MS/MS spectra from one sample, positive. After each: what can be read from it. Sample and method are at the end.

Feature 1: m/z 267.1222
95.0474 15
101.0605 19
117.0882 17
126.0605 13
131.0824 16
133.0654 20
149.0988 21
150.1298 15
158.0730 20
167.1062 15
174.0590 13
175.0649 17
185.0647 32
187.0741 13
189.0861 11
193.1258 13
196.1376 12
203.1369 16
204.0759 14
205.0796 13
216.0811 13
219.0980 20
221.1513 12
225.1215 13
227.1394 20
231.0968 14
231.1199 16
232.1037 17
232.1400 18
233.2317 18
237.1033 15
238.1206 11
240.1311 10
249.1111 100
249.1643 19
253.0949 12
Ion formula probably C14H19O5+. Much of the strong signal is not assigned to this ion. RT = 169 s

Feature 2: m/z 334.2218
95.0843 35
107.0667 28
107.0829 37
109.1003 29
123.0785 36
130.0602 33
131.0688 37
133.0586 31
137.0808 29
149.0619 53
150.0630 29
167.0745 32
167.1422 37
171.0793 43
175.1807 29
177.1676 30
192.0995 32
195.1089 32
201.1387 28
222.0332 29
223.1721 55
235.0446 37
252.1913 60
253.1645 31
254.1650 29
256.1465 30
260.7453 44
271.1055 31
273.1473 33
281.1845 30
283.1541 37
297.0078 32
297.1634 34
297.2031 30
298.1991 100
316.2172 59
Ion formula probably C16H32NO6+. This spectrum alone may not be enough to confirm it. Much of the strong signal is not assigned to this ion. RT = 172 s

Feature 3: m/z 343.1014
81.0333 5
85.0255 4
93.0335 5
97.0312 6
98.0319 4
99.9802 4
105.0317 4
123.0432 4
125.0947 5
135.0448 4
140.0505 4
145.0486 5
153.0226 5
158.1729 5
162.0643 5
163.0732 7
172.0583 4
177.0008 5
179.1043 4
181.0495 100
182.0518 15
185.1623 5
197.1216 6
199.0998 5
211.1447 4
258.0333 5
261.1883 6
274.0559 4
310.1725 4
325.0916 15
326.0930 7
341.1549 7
Ion formula probably C15H19O9+. A better scan would help confirm this. Estimated probability 0.82. RT = 176 s.
Peaks:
  81.0333 = C5H5O+
  93.0335 = C6H5O+
  123.0432 = C7H7O2+
  125.0947 = C8H13O+
  135.0448 = C8H7O2+
  145.0486 = C6H9O4+
  181.0495 = C9H9O4+
  325.0916 = C15H17O8+ loss of H2O

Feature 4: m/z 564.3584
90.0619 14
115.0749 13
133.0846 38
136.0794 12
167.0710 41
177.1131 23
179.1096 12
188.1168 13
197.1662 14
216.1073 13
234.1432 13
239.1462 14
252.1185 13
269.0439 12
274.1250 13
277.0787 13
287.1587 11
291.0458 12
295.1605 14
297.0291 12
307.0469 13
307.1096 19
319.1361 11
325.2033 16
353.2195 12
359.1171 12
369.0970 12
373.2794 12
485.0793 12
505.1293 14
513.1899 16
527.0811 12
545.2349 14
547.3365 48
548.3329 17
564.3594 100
Ion formula probably C24H54NO13+. RT = 176 s

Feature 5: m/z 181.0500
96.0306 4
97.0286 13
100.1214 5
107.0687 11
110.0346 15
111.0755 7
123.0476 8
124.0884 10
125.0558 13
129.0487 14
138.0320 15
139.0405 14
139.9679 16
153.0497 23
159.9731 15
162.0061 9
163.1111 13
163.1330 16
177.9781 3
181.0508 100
Ion formula probably C9H9O4+. A better scan would help confirm this. RT = 176 s

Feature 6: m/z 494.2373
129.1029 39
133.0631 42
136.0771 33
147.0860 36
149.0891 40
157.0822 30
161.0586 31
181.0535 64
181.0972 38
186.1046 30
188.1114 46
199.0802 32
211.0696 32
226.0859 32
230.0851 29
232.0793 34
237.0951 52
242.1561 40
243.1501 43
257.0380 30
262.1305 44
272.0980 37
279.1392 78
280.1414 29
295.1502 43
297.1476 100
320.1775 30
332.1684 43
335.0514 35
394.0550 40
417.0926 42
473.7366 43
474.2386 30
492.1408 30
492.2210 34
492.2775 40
Ion formula probably C25H36NO9+. A better scan would help confirm this. RT = 177 s

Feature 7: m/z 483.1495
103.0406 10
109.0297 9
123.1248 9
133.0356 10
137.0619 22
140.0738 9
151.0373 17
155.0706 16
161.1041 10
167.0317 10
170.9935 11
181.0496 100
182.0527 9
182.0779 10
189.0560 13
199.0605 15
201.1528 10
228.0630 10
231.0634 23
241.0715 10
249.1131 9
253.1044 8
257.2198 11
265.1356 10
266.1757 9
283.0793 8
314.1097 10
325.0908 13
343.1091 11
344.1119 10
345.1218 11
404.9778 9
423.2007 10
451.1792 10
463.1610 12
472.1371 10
Ion formula probably C22H27O12+. This ion alone may not settle the call. Estimated probability 0.85. RT = 178 s.
Peaks:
  109.0297 = C6H5O2+
  151.0373 = C8H7O3+
  155.0706 = C8H11O3+
  181.0496 = C9H9O4+
  189.0560 = C11H9O3+
  199.0605 = C9H11O5+
  231.0634 = C13H11O4+
  241.0715 = C11H13O6+
  249.1131 = C14H17O4+
  283.0793 = C13H15O7+
  325.0908 = C15H17O8+

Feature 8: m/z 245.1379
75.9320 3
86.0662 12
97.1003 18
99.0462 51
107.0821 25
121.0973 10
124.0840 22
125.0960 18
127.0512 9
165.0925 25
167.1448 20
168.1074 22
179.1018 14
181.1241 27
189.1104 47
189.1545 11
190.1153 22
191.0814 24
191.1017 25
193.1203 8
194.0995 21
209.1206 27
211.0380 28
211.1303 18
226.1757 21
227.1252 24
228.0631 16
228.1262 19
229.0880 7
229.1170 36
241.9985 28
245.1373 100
Ion formula probably C12H21O5+. A better scan would help confirm this. Much of the strong signal is not assigned to this ion. RT = 179 s

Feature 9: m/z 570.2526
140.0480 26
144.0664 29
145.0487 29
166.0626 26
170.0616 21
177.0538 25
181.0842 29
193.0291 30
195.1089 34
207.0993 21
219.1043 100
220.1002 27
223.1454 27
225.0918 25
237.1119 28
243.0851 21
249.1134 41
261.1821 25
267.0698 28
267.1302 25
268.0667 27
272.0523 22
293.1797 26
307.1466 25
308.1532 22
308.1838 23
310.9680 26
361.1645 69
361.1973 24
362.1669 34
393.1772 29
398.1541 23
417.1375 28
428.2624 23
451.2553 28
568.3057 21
Ion formula probably C27H40NO12+. A better scan would help confirm this. Estimated probability 0.84. RT = 179 s.
Peaks:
  145.0487 = C6H9O4+
  177.0538 = C10H9O3+
  181.0842 = C10H13O3+
  225.0918 = C15H13O2+
  237.1119 = C13H17O4+
  243.0851 = C11H15O6+
  249.1134 = C14H17O4+
  267.0698 = C9H15O9+
  268.0667 = C8H14NO9+
  307.1466 = C24H19+
  308.1838 = C17H26NO4+
  361.1645 = C20H25O6+
  361.1973 = C21H29O5+
  393.1772 = C17H29O10+
  417.1375 = C18H25O11+

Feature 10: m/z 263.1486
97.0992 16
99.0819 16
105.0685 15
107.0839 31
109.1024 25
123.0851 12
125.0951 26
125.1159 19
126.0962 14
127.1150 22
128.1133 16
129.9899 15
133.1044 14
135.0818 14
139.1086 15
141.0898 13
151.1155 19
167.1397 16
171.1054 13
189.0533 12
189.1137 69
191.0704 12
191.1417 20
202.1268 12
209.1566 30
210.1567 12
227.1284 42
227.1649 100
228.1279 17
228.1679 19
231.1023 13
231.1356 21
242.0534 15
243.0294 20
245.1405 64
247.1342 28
Ion formula C12H23O6+; adduct and structure open. A better scan would help confirm this. Much of the strong signal is not assigned to this ion. RT = 179 s

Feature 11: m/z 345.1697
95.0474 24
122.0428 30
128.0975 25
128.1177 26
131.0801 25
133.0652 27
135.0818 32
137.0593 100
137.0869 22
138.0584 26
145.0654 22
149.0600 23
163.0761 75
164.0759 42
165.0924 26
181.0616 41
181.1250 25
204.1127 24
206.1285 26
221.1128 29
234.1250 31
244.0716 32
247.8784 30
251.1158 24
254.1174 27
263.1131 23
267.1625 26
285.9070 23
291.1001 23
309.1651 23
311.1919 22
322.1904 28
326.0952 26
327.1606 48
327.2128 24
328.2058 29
Ion C20H25O5+, likely [M+H]+ of C20H24O5; structure open. Much of the strong signal is not assigned to this ion. RT = 183 s

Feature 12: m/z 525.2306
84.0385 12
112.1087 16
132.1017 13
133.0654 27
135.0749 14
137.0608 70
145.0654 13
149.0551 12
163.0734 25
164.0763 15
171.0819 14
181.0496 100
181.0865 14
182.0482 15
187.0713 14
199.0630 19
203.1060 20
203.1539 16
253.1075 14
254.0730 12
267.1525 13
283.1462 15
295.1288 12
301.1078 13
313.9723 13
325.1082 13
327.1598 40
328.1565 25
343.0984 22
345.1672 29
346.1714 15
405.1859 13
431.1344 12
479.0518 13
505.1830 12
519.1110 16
Ion formula probably C26H37O11+. A better scan would help confirm this. RT = 184 s

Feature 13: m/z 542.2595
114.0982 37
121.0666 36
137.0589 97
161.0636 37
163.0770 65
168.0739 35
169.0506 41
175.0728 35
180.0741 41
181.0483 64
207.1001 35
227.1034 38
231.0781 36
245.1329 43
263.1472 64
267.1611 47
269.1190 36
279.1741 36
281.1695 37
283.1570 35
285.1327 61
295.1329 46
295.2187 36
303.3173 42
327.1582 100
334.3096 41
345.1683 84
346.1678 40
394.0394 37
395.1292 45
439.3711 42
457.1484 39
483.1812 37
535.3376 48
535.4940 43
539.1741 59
Ion formula probably C26H40NO11+. A better scan would help confirm this. RT = 186 s

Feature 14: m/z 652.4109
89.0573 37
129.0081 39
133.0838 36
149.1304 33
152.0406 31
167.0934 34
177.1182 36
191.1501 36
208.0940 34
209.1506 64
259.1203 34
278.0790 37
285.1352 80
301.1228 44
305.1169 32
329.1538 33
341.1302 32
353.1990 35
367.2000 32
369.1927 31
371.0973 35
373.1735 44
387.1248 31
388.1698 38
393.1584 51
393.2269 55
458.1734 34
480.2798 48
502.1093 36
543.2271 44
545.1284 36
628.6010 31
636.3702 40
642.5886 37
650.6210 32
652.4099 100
Ion formula probably C28H62NO15+. A better scan would help confirm this. Much of the strong signal is not assigned to this ion. RT = 187 s

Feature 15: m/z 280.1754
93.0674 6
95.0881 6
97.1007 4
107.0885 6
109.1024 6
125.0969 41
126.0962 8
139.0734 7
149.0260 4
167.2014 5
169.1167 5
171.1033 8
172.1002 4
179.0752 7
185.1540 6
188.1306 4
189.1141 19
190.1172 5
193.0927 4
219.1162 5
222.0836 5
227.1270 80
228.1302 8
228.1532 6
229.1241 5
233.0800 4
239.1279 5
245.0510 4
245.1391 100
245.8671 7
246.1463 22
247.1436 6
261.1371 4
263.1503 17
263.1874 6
Tentatively the lipid MG 9:1;O2 (C12H22O6, [M+NH4]+). Estimated probability 0.53. RT = 187 s.
Peaks:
  97.1007 = C7H13+
  109.1024 = C8H13+
  125.0969 = C8H13O+
  185.1540 = C11H21O2+ loss of CH5NO4
  227.1270 = C12H19O4+ loss of 2 H2O + NH3
  245.1391 = C12H21O5+ loss of H2O + NH3
  263.1503 = C12H23O6+ loss of NH3

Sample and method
Sample origin: Homo sapiens
Instrument: maXis
This injection: treatment: personal products resumed; method: C18 positive ESI, maXis Q-TOF; material: skin swab, Face; clinical group: healthy; time: week 8
Dataset: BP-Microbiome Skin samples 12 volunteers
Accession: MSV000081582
